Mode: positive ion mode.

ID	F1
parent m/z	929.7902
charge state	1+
  67.055/77 "C5H7+"
  69.071/54 "C5H9+"
  71.086/38 "C5H11+"
  81.071/100 "C6H9+"
  83.086/52 "C6H11+"
  88.113/62 "C5H14N+"
  93.071/37 "C7H9+"
  95.086/96 "C7H11+"
  109.102/56 "C8H13+"
  123.117/36 "C9H15+"
  576.508/46
  631.490/36
  655.492/44
  929.790/73 "precursor"
$$$$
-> Ion formula probably C57H105N2O7+. Another ion of the same compound would help confirm this. Estimated probability 0.75. Retention 906 s.

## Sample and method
Organism or sample type: Homo sapiens
MS platform: Q-Exactive
Study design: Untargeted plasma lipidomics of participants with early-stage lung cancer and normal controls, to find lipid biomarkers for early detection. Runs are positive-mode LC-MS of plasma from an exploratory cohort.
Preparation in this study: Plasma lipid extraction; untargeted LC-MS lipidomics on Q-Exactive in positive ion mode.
Clinical group: early-stage lung cancer
Material: plasma
Method: positive mode LC-MS, Q-Exactive
Project: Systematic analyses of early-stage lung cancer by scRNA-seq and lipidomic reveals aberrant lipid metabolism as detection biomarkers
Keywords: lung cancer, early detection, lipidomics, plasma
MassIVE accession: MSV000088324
